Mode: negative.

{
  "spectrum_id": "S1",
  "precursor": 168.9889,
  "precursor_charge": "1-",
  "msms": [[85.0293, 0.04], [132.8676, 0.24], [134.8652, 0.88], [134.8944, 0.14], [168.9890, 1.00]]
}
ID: Reads as inorganic or metal-containing ion. Estimated probability 0.80. Elutes at 10.3 min. Energy setting: 35.

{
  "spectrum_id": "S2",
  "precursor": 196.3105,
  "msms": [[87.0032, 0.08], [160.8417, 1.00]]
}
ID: Reads as inorganic or metal-containing ion. Estimated probability 0.80. Elutes at 10.3 min. Energy setting: 35.

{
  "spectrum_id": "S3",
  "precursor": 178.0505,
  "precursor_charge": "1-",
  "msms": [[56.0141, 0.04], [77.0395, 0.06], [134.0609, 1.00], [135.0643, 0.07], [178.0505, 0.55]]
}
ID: [M-H]- of C9H9NO3; best candidate, uncertain: Hippuric acid, O=C(O)CNC(=O)c1ccccc1. Estimated probability 0.69. Elutes at 10.3 min. Energy setting: 35.
Peak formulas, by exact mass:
  56.0141 C2H2NO-
  77.0395 C6H5-
  134.0609 C8H8NO-
  178.0505 C9H8NO3- (precursor)
Possible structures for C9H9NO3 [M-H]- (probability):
  Hippuric acid, O=C(O)CNC(=O)c1ccccc1, p=0.69
  none of these, p=0.31

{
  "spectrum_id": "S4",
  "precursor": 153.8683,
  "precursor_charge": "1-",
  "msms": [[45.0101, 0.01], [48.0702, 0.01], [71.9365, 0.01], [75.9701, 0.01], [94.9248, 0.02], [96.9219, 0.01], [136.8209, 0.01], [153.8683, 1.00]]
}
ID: Reads as inorganic or metal-containing ion. Estimated probability 0.65. Elutes at 10.3 min. Energy setting: 35.

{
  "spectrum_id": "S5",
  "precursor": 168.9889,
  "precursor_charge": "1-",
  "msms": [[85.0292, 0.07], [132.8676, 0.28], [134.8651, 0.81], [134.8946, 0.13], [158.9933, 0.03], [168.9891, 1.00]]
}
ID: Reads as inorganic or metal-containing ion. Estimated probability 0.80. Elutes at 10.3 min. Energy setting: 35.

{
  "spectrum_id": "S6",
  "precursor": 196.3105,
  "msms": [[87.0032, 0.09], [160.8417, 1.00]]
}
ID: Reads as inorganic or metal-containing ion. This scan alone may not settle the call. Estimated probability 0.78. Elutes at 10.3 min. Energy setting: 35.

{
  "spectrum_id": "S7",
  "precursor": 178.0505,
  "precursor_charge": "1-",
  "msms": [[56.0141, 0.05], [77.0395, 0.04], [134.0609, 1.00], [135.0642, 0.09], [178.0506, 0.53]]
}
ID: [M-H]- of C9H9NO3; best candidate, uncertain: Hippuric acid, O=C(O)CNC(=O)c1ccccc1. Estimated probability 0.69. Elutes at 10.3 min. Energy setting: 35.
Peak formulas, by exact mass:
  56.0141 C2H2NO-
  77.0395 C6H5-
  134.0609 C8H8NO-
  178.0506 C9H8NO3- (precursor)
Possible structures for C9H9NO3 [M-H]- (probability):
  Hippuric acid, O=C(O)CNC(=O)c1ccccc1, p=0.69
  none of these, p=0.31

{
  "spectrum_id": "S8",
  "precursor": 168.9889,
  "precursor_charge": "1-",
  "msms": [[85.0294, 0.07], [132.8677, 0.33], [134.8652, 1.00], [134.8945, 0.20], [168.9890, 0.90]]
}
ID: Reads as inorganic or metal-containing ion. Estimated probability 0.80. Elutes at 10.3 min. Energy setting: 35.

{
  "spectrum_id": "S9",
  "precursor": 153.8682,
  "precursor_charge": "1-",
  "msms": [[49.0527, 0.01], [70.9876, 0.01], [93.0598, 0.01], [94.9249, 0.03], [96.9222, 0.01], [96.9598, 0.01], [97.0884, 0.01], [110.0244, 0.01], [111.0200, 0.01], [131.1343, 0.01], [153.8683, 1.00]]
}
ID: Reads as inorganic or metal-containing ion. This scan alone may not settle the call. Estimated probability 0.78. Elutes at 10.3 min. Energy setting: 35.

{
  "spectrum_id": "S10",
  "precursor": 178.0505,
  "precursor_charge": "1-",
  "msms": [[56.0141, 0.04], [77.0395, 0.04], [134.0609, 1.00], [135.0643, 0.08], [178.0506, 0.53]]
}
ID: [M-H]- of C9H9NO3; best candidate, uncertain: Hippuric acid, O=C(O)CNC(=O)c1ccccc1. Estimated probability 0.69. Elutes at 10.3 min. Energy setting: 35.
Peak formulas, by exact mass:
  134.0609 C8H8NO-
  178.0506 C9H8NO3- (precursor)
Possible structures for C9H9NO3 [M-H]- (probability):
  Hippuric acid, O=C(O)CNC(=O)c1ccccc1, p=0.69
  none of these, p=0.31

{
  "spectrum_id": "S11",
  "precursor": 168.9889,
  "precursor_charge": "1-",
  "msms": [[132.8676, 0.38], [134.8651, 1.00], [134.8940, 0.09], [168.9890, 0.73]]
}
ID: Reads as inorganic or metal-containing ion. Estimated probability 0.80. Elutes at 10.3 min. Energy setting: 35.

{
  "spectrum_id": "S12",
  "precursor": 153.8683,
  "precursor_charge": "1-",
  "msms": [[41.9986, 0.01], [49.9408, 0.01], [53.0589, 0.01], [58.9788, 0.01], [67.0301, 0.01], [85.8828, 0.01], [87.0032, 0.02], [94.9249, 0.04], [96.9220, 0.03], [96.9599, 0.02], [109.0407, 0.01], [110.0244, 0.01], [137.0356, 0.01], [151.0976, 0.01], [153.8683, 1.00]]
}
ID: Reads as inorganic or metal-containing ion. This scan alone may not settle the call. Estimated probability 0.78. Elutes at 10.3 min. Energy setting: 35.

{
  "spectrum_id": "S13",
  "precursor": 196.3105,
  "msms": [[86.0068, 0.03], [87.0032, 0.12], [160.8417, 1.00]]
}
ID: Reads as inorganic or metal-containing ion. This scan alone may not settle the call. Estimated probability 0.78. Elutes at 10.3 min. Energy setting: 35.

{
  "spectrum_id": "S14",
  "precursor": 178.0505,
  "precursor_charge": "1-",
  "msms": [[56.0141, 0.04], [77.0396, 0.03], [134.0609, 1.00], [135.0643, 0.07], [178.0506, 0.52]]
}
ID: [M-H]- of C9H9NO3; best candidate, uncertain: Hippuric acid, O=C(O)CNC(=O)c1ccccc1. Estimated probability 0.69. Elutes at 10.3 min. Energy setting: 35.
Peak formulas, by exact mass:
  134.0609 C8H8NO-
  178.0506 C9H8NO3- (precursor)
Possible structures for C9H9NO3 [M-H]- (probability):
  Hippuric acid, O=C(O)CNC(=O)c1ccccc1, p=0.69
  none of these, p=0.31

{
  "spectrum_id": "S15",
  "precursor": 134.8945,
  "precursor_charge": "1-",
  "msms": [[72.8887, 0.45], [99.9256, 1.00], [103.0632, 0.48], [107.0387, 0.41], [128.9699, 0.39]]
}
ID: Reads as inorganic or metal-containing ion. Estimated probability 0.65. Elutes at 10.3 min. Energy setting: 35.

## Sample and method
Mass spectrometer: Thermo Orbitrap Exploris 480
This injection: run type: pooled QC; material: Urine; chromatography: Reversed phase; ACQUITY UPLC HSS C18 (100 x 2.1mm,1.8um)
Project: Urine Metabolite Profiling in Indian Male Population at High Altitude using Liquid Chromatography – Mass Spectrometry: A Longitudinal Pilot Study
